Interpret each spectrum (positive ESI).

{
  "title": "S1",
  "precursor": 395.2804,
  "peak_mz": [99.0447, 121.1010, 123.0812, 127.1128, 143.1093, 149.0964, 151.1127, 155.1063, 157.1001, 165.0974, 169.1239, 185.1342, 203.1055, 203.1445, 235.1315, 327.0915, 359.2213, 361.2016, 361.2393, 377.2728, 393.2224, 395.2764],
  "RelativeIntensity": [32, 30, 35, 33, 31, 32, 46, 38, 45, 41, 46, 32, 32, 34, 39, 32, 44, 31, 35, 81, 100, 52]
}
Best ion formula, uncertain: C23H39O5+. This scan alone may not settle the call. Retention 4.5 min.

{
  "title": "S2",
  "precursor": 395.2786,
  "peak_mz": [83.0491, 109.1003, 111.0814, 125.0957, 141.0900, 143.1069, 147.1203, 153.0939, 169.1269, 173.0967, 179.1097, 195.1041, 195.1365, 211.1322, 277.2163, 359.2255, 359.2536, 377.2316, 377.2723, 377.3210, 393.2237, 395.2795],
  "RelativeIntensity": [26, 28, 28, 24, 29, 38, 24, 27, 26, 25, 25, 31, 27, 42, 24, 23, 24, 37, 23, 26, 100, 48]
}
Best ion formula, uncertain: C23H39O5+. Retention 4.4 min.

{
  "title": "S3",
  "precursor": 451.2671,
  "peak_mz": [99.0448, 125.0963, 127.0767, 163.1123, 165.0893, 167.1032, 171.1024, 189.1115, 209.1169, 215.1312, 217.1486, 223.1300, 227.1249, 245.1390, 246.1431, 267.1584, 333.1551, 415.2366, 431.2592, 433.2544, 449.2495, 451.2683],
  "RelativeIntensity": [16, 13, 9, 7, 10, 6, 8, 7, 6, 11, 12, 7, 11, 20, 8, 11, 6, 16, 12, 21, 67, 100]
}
Neutral losses: H2O to 433.2544, HF to 431.2592. Small ions: 171.1024 C9H15O3+, 163.1123 C11H15O+, 99.0448 C5H7O2+. Retention 4.5 min.

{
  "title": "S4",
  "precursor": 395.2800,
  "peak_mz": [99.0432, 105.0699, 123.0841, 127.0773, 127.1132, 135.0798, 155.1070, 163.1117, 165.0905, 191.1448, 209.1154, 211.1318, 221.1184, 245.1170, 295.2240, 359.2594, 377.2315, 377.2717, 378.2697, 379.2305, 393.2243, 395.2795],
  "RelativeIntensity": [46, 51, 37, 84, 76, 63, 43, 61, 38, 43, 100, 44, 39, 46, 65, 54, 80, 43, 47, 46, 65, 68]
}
Best ion formula, uncertain: C23H39O5+. This scan alone may not settle the call. Retention 4.5 min.

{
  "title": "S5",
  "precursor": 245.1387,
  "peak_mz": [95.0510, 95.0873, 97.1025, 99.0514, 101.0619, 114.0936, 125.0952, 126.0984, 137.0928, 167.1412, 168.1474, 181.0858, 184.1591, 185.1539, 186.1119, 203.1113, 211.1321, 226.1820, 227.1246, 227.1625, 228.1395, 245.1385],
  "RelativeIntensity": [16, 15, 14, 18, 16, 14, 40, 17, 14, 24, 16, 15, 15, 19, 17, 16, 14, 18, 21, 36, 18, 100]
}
Best ion formula, uncertain: C12H21O5+. Much of the strong signal is not assigned to this ion. Retention 4.5 min.

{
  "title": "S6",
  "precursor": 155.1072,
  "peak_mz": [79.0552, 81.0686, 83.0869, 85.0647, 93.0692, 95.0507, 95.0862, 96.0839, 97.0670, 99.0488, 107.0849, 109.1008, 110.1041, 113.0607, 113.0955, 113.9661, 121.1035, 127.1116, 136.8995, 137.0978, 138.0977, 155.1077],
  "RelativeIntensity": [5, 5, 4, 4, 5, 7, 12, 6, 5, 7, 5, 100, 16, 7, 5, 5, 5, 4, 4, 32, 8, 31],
  "assignment": ["C6H7+ (C3H8O2 lost)", "", "", "C5H9O+ (C4H6O lost)", "C7H9+ (C2H6O2 lost)", "", "C7H11+ (C2H4O2 lost)", "", "", "", "C8H11+ (CH4O2 lost)", "C8H13+ (CH2O2 lost)", "", "C6H9O2+ (C3H6 lost)", "C7H13O+ (C2H2O lost)", "", "", "C8H15O+ (CO lost)", "", "", "", "precursor"]
}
Composition C9H15O2+; not identified further. This scan alone may not settle the call. Retention 4.6 min.

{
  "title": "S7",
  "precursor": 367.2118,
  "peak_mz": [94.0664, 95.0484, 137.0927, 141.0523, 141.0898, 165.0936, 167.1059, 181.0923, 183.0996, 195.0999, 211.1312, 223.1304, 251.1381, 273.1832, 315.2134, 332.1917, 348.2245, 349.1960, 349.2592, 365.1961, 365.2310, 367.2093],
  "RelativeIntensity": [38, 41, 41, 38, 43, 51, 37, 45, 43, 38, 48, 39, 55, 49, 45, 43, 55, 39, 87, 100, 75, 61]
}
Best ion formula, uncertain: C20H31O6+. This scan alone may not settle the call. Much of the strong signal is not assigned to this ion. Retention 4.6 min.

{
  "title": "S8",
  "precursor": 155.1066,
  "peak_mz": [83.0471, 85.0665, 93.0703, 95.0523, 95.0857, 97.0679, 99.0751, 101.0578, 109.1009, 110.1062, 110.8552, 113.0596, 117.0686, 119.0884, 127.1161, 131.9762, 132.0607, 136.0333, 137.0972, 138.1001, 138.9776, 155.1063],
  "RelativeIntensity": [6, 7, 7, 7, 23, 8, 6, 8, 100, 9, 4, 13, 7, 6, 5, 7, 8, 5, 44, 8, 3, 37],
  "assignment": ["", "", "C7H9+ (C2H6O2 lost)", "", "C7H11+ (C2H4O2 lost)", "", "", "", "C8H13+ (CH2O2 lost)", "", "", "C6H9O2+ (C3H6 lost)", "", "", "", "", "", "", "", "", "", "precursor"]
}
C9H15O2+; most likely C9H14O2 as [M+H]+. No structure assigned. This scan alone may not settle the call. Retention 4.5 min.
Possible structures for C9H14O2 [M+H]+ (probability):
- Octahydrocoumarin, trans-(-)-, O=C1CCC2CCCCC2O1, p=0.30
- 5-pent-1-enyloxolan-2-one, CCCC=CC1CCC(=O)O1, p=0.16
- 5-(3-methylbut-1-enyl)oxolan-2-one, CC(C)C=CC1CCC(=O)O1, p=0.04
- 5-(2,2-dimethylcyclopropyl)oxolan-2-one, CC1(C)CC1C1CCC(=O)O1, p=0.03
- not listed, p=0.47

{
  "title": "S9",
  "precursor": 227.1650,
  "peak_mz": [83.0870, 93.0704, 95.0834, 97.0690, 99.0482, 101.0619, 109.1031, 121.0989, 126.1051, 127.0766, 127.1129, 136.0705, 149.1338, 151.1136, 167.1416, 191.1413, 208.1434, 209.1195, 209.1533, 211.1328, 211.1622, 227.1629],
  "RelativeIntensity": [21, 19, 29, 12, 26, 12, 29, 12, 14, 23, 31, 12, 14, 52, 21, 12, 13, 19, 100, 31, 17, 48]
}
Composition C13H23O3+; not identified further. This scan alone may not settle the call. Retention 4.4 min.

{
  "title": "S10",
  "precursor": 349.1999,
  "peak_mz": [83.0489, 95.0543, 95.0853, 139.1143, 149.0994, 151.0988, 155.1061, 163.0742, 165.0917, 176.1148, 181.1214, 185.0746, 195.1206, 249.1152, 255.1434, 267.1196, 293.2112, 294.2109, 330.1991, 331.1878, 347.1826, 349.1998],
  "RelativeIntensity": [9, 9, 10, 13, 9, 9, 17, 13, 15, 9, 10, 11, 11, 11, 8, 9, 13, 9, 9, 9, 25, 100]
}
Best ion formula, uncertain: C18H30NaO5+. This ion alone may not settle the call. Retention 4.5 min.

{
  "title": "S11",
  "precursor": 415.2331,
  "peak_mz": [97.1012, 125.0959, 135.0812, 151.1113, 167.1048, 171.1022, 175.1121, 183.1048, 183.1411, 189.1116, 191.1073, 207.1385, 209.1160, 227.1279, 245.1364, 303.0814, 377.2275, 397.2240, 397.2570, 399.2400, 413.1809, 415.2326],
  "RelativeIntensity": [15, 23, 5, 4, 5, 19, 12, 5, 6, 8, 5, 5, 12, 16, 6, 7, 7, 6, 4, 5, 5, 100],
  "assignment": ["C7H13+", "C8H13O+", "C9H11O+", "C10H15O+", "", "C9H15O3+", "C12H15O+", "", "", "C9H17O4+", "C12H15O2+", "C13H19O2+", "C12H17O3+", "C12H19O4+", "", "", "", "C21H33O7+ (H2O lost)", "", "", "", "precursor"]
}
Best ion formula, uncertain: C21H35O8+. This ion alone may not settle the call. Retention 4.6 min.

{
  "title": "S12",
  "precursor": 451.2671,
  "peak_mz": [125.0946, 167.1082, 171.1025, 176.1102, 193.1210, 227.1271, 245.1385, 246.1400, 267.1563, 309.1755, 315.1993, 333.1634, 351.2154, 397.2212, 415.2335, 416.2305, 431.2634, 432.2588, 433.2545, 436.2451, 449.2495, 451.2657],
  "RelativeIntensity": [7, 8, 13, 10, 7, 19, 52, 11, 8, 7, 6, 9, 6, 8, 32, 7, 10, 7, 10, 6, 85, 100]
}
Best ion formula, uncertain: C23H40NaO7+. The call may need more than this one scan. Retention 4.6 min.

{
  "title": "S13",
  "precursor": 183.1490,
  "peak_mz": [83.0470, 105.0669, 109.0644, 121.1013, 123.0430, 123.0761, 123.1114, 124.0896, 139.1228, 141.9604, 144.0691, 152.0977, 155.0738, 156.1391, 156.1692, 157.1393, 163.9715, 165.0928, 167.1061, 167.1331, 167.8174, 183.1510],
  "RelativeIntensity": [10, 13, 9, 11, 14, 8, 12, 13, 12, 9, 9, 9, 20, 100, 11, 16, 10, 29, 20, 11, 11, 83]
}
Small ions: 156.1391 C9H18NO+, 139.1228 C8H15N2+, 121.1013 C9H13+. Retention 4.4 min.

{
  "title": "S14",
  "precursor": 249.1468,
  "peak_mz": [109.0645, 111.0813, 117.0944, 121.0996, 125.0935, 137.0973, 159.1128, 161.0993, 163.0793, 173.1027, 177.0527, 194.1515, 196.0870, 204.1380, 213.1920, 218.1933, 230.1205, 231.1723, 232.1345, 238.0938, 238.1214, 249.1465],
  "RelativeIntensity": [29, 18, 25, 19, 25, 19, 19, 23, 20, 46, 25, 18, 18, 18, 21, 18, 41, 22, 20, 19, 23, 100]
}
Best ion formula, uncertain: C13H22NaO3+. This ion alone may not settle the call. Much of the strong signal is not assigned to this ion. Retention 4.5 min.

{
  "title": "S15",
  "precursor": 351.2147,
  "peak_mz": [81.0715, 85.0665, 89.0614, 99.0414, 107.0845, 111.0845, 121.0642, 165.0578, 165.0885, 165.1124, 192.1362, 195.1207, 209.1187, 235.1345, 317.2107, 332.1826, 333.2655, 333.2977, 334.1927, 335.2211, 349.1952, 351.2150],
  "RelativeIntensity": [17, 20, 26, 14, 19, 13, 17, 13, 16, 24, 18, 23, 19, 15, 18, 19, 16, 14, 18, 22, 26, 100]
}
Best ion formula, uncertain: C20H31O5+. This scan alone may not settle the call. Retention 4.6 min.

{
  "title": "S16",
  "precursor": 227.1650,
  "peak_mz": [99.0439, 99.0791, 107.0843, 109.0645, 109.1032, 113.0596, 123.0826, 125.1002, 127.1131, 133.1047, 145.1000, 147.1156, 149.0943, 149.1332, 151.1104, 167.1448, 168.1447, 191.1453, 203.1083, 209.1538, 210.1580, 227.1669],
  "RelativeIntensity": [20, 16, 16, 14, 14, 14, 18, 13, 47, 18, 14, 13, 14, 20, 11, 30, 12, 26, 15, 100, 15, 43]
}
Composition C13H23O3+; not identified further. This scan alone may not settle the call. Retention 4.5 min.

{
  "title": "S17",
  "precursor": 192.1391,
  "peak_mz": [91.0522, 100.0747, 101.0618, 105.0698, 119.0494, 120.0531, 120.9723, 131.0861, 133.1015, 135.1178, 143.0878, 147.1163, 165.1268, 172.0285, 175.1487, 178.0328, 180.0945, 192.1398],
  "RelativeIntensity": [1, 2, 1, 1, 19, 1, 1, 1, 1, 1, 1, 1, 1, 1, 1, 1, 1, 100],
  "assignment": ["", "C5H10NO+ (C7H8 lost)", "", "", "C8H7O+ (C4H11N lost)", "", "", "C10H11+ (C2H7NO lost)", "C10H13+ (C2H5NO lost)", "C10H15+ (C2H3NO lost)", "", "", "C11H17O+ (HCN lost)", "", "", "", "", "precursor"]
}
Tentatively DEET, CCN(CC)C(=O)c1cccc(C)c1 or a related isomer (C12H17NO, [M+H]+). Retention 4.5 min.
Possible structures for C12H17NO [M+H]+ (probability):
- DEET, CCN(CC)C(=O)c1cccc(C)c1, p=0.44
- not listed, p=0.56

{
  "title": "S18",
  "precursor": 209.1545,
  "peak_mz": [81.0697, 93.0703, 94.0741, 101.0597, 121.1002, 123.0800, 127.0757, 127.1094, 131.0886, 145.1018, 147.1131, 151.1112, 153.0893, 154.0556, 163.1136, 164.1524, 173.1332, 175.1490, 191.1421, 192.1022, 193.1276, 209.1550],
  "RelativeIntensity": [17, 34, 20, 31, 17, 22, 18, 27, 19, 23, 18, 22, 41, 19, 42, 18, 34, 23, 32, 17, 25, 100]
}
Composition C13H21O2+; not identified further. Retention 4.5 min.

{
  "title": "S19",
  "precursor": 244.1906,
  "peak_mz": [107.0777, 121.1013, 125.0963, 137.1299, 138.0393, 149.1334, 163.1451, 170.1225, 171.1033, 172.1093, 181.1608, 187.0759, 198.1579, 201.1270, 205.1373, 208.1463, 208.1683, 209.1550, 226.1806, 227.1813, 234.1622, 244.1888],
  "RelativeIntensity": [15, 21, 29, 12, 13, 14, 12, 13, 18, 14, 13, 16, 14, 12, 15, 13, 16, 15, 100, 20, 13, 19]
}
Composition C13H26NO3+; not identified further. Much of the strong signal is not assigned to this ion. Retention 4.4 min.

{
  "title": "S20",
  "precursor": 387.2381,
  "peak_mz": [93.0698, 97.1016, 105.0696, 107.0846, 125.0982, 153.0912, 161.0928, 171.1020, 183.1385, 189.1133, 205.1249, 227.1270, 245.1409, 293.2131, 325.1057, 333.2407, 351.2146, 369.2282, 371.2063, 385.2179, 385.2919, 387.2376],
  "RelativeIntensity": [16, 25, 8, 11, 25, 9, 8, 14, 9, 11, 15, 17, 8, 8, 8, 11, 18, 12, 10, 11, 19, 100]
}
Best ion formula, uncertain: C20H35O7+. This scan alone may not settle the call. Retention 4.4 min.

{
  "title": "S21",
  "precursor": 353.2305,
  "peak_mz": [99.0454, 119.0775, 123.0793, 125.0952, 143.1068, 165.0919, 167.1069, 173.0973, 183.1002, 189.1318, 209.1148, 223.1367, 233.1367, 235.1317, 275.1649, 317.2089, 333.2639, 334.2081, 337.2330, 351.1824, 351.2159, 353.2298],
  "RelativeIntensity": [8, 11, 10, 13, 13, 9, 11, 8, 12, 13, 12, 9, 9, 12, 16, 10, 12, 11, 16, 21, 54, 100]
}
Best ion formula, uncertain: C18H34NaO5+. This ion alone may not settle the call. Retention 4.5 min.

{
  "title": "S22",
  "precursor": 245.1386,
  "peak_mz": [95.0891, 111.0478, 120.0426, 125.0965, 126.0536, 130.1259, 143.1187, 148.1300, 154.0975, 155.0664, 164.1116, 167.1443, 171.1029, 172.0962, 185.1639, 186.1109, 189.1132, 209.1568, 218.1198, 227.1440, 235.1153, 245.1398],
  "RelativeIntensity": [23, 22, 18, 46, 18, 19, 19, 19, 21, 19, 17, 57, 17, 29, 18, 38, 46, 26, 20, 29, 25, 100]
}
Best ion formula, uncertain: C12H21O5+. This scan alone may not settle the call. Retention 4.6 min.

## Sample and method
Listed for the study as a whole: Homo sapiens, environmental samples
Instrument: maXis
Preparation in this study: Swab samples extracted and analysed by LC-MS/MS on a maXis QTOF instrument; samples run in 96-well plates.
Sample: material: house wall surface
Dataset: Amazon skin and environmental samples
Accession: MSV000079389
